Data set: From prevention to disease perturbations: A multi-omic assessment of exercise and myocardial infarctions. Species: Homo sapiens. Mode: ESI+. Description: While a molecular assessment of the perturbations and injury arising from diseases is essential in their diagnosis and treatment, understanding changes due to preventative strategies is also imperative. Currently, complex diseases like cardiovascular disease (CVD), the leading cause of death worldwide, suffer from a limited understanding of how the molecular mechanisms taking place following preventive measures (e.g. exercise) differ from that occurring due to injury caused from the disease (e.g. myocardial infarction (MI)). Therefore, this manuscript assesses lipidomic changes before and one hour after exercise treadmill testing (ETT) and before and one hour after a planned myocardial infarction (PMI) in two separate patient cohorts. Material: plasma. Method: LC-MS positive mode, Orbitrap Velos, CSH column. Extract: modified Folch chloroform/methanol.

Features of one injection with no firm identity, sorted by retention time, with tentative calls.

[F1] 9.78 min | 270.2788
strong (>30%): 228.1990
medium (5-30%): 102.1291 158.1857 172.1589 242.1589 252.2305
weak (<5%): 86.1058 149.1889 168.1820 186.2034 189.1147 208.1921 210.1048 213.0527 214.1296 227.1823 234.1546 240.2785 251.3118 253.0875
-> Best ion formula, uncertain: C17H36NO+. A better scan would help confirm this. Much of the strong signal is not assigned to this ion.

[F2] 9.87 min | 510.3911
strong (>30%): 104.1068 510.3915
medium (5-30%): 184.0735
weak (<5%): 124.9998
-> Likely the lipid LPC O-18:0 (C26H56NO6P, [M+H]+). Estimated probability 0.76.
Fragment ions: 104.1068 C5H14NO+; 124.9998 C2H6O4P+; 184.0735 C5H15NO4P+; 510.3915 precursor

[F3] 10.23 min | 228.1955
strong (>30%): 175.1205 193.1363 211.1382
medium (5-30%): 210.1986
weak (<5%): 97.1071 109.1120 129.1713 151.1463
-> Best ion formula, uncertain: C13H26NO2+. A better scan would help confirm this. Much of the strong signal is not assigned to this ion.

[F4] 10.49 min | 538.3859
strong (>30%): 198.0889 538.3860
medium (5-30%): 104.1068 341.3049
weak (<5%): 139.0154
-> Likely formula C27H56NO7P ([M+H]+, ion C27H57NO7P+). Estimated probability 0.87.
Fragment ions: 104.1068 C5H14NO+; 198.0889 C6H17NO4P+; 341.3049 C21H41O3+; 538.3860 precursor
Structure candidates, most likely first: 0.07 CCCCCCCCCCCCCCCCOCC(COP(=O)([O-])OCCC[N+](C)(C)C)OC(C)=O as [M+H]+; 0.04 CCCCCCCCCCCCCCCCOCC(COP(=O)(OC)OCC[N+](C)(C)C)OC(C)=O as [M]+; 0.04 CCCCCCCCCCCCCCCCCC(=O)OCC(O)COP(=O)([O-])OCCC[N+](C)(C)C as [M+H]+; 0.85 something else

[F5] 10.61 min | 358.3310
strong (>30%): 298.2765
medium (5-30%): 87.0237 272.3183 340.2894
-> Best ion formula, uncertain: C21H44NO3+.

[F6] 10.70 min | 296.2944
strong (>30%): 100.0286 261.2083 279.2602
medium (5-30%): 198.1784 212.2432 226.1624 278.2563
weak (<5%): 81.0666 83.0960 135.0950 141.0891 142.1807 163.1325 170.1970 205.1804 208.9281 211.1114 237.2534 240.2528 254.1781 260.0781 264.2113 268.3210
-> Best ion formula, uncertain: C19H38NO+. A better scan would help confirm this.

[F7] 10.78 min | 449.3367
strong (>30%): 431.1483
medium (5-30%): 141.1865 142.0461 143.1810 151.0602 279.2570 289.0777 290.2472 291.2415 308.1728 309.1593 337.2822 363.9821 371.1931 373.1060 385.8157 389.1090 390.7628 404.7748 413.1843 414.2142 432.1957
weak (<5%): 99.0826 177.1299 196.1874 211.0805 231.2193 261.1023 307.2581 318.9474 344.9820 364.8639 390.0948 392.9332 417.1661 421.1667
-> Best ion formula, uncertain: C26H45N2O4+. A better scan would help confirm this. Much of the strong signal is not assigned to this ion.

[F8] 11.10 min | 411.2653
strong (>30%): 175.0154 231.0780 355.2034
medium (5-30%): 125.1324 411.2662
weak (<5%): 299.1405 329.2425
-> Best ion formula, uncertain: C23H40O4P+. Estimated probability 0.66.
Fragment ions: 125.1324 C9H17+; 175.0154 C6H8O4P+; 231.0780 C10H16O4P+; 355.2034 C19H32O4P+ loss of C4H8; 411.2662 precursor
Structure candidates for C23H39O4P [M+H]+, most likely first: 0.16 CCCCOP(=O)(OCCCC)Oc1ccc(C2CCC(CCC)CC2)cc1 (in silico); 0.84 something else

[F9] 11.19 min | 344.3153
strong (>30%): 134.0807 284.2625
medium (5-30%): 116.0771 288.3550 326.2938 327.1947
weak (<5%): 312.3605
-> Likely formula C20H41NO3 ([M+H]+, ion C20H42NO3+).

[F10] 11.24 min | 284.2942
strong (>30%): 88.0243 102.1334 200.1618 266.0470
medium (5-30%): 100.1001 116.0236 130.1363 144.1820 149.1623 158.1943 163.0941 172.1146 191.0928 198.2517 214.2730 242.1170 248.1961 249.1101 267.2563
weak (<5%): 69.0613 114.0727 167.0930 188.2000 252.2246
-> Best ion formula, uncertain: C18H38NO+.

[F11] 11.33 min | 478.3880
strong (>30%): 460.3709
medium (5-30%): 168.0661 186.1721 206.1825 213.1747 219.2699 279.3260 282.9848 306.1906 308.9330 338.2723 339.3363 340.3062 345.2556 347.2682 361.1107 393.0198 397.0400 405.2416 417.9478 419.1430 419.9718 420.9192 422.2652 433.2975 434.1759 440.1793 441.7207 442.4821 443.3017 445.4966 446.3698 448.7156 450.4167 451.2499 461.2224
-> Best ion formula, uncertain: C29H52NO4+.

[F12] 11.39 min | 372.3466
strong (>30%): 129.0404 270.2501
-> Composition C22H46NO3+; not identified further. A better scan would help confirm this. Much of the strong signal is not assigned to this ion.

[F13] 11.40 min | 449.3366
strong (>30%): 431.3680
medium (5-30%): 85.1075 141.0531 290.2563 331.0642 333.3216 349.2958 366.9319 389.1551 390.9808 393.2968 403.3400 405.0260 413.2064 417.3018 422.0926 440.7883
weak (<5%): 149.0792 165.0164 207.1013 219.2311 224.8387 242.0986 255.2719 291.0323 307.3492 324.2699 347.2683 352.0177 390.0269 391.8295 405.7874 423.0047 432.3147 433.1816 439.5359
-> Best ion formula, uncertain: C26H45N2O4+. A better scan would help confirm this. Much of the strong signal is not assigned to this ion.

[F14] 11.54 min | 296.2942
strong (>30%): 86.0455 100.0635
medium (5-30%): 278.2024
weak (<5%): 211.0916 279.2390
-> Best ion formula, uncertain: C19H38NO+. A better scan would help confirm this.

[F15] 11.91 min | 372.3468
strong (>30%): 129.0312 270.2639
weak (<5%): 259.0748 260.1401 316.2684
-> Best ion formula, uncertain: C22H46NO3+. A better scan would help confirm this. Much of the strong signal is not assigned to this ion.

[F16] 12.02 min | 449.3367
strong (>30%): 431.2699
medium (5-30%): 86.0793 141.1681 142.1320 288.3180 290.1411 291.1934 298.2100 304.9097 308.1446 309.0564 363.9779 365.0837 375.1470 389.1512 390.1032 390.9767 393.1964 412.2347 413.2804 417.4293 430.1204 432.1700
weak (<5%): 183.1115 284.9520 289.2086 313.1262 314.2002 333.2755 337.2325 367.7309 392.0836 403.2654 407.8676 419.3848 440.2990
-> Best ion formula, uncertain: C26H45N2O4+. A better scan would help confirm this. Much of the strong signal is not assigned to this ion.
